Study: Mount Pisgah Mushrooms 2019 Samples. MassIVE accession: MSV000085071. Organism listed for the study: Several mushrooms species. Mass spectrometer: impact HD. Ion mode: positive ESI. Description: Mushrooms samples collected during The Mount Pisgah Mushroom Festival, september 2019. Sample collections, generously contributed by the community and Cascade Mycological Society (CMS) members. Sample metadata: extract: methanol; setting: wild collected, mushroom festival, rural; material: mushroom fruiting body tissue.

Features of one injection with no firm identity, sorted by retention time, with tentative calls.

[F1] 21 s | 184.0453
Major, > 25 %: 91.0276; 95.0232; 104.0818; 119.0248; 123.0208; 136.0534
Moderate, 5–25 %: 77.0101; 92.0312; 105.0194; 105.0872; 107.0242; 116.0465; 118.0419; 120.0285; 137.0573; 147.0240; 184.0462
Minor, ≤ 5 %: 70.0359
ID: No confident formula. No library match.

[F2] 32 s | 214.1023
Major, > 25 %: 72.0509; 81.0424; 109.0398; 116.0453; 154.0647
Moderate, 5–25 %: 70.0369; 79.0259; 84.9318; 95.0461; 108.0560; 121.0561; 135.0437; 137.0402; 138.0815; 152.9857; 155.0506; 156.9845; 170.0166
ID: Small ions: 109.0398 C5H5N2O+. No confident formula. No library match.

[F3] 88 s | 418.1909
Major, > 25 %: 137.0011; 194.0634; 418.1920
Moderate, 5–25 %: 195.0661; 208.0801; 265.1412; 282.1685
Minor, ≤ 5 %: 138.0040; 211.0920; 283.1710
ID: No confident formula. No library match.

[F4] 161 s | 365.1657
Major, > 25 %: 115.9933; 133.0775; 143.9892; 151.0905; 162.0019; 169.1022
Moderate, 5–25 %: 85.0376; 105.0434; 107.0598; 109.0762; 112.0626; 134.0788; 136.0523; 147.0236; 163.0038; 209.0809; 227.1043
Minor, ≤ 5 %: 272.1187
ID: Small ions: 109.0762 C6H9N2+, 107.0598 C6H7N2+. No confident formula. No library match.

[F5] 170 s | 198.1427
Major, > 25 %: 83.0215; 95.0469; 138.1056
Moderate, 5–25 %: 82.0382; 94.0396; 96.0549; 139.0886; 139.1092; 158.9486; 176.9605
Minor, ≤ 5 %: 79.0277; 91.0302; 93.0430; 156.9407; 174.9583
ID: No confident formula. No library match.

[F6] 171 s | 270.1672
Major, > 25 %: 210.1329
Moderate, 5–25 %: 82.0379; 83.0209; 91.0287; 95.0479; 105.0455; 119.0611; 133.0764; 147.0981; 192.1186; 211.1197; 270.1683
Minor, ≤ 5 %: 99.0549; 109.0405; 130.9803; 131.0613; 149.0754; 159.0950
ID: Neutral losses: C6H6 to 192.1186. Small ions: 91.0287 C5H3N2+. No confident formula. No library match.

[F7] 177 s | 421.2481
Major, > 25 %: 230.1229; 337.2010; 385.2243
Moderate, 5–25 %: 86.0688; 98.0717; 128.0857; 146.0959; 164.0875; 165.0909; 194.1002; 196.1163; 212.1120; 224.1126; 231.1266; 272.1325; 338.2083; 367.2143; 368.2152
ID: Small ions: 146.0959 C10H12N+. No confident formula. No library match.

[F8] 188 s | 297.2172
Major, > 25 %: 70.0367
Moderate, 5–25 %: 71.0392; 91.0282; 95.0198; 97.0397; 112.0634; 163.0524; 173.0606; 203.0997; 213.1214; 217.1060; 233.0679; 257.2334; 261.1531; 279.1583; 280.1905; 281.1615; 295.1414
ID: Small ions: 97.0397 C4H5N2O+, 91.0282 C5H3N2+. No confident formula. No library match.

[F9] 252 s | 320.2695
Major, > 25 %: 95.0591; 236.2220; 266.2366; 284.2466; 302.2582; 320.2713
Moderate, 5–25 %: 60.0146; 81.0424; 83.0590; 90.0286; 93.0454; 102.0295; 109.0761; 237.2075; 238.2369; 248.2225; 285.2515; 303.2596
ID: Neutral losses: H2O to 302.2582, 2 H2O to 284.2466, 3 H2O to 266.2366. Small ions: 109.0761 C6H9N2+. No confident formula. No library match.

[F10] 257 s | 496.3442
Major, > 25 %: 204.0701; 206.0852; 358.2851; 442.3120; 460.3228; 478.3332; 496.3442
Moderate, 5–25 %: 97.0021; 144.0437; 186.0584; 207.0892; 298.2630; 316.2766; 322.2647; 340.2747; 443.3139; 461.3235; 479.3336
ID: Neutral losses: H2O to 478.3332, 2 H2O to 460.3228, 3 H2O to 442.3120. No confident formula. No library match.

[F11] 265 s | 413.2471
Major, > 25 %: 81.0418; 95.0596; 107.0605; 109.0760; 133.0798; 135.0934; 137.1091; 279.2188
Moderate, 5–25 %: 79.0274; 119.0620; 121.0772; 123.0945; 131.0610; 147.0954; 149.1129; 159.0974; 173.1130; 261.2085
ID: Small ions: 109.0760 C6H9N2+, 107.0605 C6H7N2+, 95.0596 C5H7N2+. No confident formula. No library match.

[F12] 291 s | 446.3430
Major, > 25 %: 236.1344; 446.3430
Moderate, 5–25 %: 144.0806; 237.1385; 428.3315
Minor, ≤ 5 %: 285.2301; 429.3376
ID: Neutral losses: H2O to 428.3315. Small ions: 144.0806 C10H10N+. No confident formula. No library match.

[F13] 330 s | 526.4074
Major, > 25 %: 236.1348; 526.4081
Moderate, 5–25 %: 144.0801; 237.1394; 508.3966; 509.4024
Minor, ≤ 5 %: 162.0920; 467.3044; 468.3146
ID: Neutral losses: H2O to 508.3966. Small ions: 144.0801 C10H10N+. No confident formula. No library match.

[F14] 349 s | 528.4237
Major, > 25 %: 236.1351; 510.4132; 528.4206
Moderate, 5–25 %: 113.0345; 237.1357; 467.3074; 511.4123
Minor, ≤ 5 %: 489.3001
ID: Neutral losses: H2O to 510.4132. Small ions: 113.0345 C4H5N2O2+. No confident formula. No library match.

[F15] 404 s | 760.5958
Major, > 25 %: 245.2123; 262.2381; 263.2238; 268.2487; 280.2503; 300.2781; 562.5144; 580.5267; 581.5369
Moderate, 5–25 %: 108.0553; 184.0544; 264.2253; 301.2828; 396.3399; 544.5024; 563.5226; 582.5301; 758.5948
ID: Small ions: 108.0553 C5H6N3+. No confident formula. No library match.

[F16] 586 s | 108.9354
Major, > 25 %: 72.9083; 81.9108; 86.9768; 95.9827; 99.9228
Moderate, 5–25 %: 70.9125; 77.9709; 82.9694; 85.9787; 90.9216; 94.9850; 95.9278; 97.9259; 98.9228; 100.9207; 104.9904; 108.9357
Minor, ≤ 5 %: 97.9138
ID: Reads as inorganic or metal-containing ion.
